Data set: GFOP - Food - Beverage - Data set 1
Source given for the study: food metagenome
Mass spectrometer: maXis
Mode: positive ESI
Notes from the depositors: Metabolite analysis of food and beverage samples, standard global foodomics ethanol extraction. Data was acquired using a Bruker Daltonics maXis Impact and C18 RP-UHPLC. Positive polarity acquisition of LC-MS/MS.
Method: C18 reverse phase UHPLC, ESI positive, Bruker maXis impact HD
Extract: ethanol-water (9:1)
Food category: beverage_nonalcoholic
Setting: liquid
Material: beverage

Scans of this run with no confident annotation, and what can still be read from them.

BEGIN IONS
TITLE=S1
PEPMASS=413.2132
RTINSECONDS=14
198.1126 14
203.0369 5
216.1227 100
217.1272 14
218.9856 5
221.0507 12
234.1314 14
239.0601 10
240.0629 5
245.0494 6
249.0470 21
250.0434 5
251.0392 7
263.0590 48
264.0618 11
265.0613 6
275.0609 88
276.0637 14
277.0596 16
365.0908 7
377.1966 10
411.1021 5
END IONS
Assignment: Composition C16H33N2O10+; not identified further. A better scan would help confirm this. Much of the strong signal is not assigned to this ion.

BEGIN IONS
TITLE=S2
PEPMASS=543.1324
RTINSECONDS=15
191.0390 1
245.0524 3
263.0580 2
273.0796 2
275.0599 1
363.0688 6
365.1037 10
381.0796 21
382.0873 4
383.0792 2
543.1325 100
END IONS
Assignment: Losses from the precursor: C6H10O5 to 381.0796, C6H12O6 to 363.0688. Likely formula C21H28O15 ([M+Na]+, ion C21H28NaO15+). Estimated probability 0.88.

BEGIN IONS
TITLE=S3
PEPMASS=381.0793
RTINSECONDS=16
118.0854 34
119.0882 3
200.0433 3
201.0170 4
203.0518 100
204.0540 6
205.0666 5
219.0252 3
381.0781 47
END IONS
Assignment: Composition C15H18NaO10+; not identified further. A better scan would help confirm this. Estimated probability 0.91.

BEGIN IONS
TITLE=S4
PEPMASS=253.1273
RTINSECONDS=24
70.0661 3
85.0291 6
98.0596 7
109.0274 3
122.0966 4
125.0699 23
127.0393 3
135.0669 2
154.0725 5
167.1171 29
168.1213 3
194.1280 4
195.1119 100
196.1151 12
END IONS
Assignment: Likely formula C11H16N4O3 ([M+H]+, ion C11H17N4O3+). A better scan would help confirm this. Estimated probability 0.75.
Candidates for C11H16N4O3 [M+H]+, with the chance of each: Pro-His, O=C(O)C(Cc1cnc[nH]1)NC(=O)C1CCCN1 0.28; Histidylproline, NC(Cc1c[nH]cn1)C(=O)N1CCCC1C(=O)O 0.05; not listed 0.67

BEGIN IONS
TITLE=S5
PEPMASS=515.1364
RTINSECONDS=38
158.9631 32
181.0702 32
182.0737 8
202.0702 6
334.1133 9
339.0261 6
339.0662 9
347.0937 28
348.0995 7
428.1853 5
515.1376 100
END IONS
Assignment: Likely formula C20H28O14 ([M+Na]+, ion C20H28NaO14+). A better scan would help confirm this. Estimated probability 0.77.

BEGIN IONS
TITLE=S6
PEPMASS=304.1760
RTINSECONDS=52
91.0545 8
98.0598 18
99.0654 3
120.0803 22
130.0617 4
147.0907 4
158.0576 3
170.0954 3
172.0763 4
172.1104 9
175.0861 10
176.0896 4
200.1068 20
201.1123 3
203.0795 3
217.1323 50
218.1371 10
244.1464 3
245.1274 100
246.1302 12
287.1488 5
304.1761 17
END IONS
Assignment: Fragment formulas: 245.1274 C14H17N2O2+, 217.1323 C13H17N2O+, 120.0803 C8H10N+. [M+H]+ of C15H21N5O2; probably N=C(N)NCCCC1NC(=O)C(Cc2ccccc2)NC1=O or a near isomer. Class: Carboxylic acids and derivatives. Estimated probability 0.79.
Candidates for C15H21N5O2 [M+H]+, with the chance of each: N=C(N)NCCCC1NC(=O)C(Cc2ccccc2)NC1=O 0.79; not listed 0.21

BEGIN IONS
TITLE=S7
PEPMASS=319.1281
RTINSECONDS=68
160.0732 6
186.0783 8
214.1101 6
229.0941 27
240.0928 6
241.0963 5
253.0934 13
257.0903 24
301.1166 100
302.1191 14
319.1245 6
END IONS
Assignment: Losses from the precursor: H2O to 301.1166. Likely formula C16H18N2O5 ([M+H]+, ion C16H19N2O5+). Estimated probability 0.83.

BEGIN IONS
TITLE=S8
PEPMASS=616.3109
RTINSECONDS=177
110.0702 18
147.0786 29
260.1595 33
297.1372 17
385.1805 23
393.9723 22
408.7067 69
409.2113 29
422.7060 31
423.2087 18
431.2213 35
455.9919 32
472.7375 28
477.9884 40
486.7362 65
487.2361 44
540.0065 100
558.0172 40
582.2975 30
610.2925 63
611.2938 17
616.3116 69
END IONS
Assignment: Best ion formula, uncertain: C29H42N7O8+. This ion alone may not settle the call. Much of the strong signal is not assigned to this ion.

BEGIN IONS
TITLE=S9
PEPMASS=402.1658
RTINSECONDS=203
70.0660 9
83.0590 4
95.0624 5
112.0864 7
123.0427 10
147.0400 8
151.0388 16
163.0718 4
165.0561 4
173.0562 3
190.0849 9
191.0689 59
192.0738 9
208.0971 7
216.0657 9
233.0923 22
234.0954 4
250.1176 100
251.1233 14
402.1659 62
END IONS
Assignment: Likely formula C20H23N3O6 ([M+H]+, ion C20H24N3O6+). Estimated probability 0.79.

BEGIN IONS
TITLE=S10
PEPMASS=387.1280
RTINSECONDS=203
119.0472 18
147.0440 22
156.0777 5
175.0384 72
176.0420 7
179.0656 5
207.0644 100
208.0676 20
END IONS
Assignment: Losses from the precursor: C6H12O6 to 207.0644. Fragment formulas: 207.0644 C11H11O4+, 175.0384 C10H7O3+. [M+H]+ of C17H22O10; probably Sinapoylhexoside, COc1cc(C=CC(=O)OC2OC(CO)C(O)C(O)C2O)cc(OC)c1O or a near isomer. Class: Cinnamic acids and derivatives. Estimated probability 0.78.
Candidates for C17H22O10 [M+H]+, with the chance of each: COc1cc(C=CC(=O)OCC2OC(O)C(O)C(O)C2O)cc(OC)c1O 0.11; Sinapoylhexoside, COc1cc(C=CC(=O)OC2OC(CO)C(O)C(O)C2O)cc(OC)c1O 0.10; not listed 0.79

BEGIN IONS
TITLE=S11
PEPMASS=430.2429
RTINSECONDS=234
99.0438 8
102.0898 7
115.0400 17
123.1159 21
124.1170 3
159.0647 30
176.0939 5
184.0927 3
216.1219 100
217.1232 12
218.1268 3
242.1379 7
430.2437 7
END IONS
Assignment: Peaks explained: 216.1219 C10H18NO4+, 159.0647 C7H11O4+, 123.1159 C9H15+, 115.0400 C5H7O3+. Likely COC(=O)CCC(=O)OCCN1C(C)(C)CC(OC(=O)CCC(=O)OC)CC1(C)C (C21H35NO8, [M+H]+). Class: Carboxylic acids and derivatives. Estimated probability 0.78.
Candidates for C21H35NO8 [M+H]+, with the chance of each: COC(=O)CCC(=O)OCCN1C(C)(C)CC(OC(=O)CCC(=O)OC)CC1(C)C 0.78; not listed 0.22

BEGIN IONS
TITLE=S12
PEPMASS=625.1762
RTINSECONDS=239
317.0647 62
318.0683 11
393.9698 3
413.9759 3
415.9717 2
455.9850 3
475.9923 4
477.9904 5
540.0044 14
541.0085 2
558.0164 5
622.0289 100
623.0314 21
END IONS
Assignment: Composition C28H33O16+; not identified further. Much of the strong signal is not assigned to this ion.

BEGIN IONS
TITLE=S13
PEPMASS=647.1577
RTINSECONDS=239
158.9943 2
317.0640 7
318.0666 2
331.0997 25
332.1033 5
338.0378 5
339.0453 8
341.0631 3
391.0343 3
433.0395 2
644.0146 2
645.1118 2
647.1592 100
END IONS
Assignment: Likely formula C28H32O16 ([M+Na]+, ion C28H32NaO16+). Class: Flavonoids. Estimated probability 0.99.
Candidates for C28H32O16 [M+Na]+, with the chance of each: Isorhamnetin 3-O-neohesperidoside, COc1cc(-c2oc3cc(O)cc(O)c3c(=O)c2OC2OC(CO)C(O)C(O)C2OC2OC(C)C(O)C(O)C2O)ccc1O 0.06; 7-O-Methylrutin, COc1cc(O)c2c(=O)c(OC3OC(COC4OC(C)C(O)C(O)C4O)C(O)C(O)C3O)c(-c3ccc(O)c(O)c3)oc2c1 0.04; not listed 0.90

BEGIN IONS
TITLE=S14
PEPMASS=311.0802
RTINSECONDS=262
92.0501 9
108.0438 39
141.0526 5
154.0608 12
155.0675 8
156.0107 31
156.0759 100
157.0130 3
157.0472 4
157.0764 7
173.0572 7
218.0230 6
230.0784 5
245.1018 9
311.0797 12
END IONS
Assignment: Likely Sulfadimethoxine, COc1cc(NS(=O)(=O)c2ccc(N)cc2)nc(OC)n1 (C12H14N4O4S, [M+H]+). Class: Benzene and substituted derivatives. Estimated probability 0.79.
Candidates for C12H14N4O4S [M+H]+, with the chance of each: Sulfadimethoxine, COc1cc(NS(=O)(=O)c2ccc(N)cc2)nc(OC)n1 0.79; sulphamoprine, COc1cc(OC)nc(NS(=O)(=O)c2ccc(N)cc2)n1 0.09; Sulfadoxine, COc1ncnc(NS(=O)(=O)c2ccc(N)cc2)c1OC 0.05; not listed 0.07

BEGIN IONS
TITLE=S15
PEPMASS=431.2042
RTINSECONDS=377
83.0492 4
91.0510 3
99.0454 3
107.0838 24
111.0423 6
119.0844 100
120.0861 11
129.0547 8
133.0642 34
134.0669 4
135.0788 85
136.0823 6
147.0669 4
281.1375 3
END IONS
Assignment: Best ion formula, uncertain: C24H31O7+. Estimated probability 0.58.
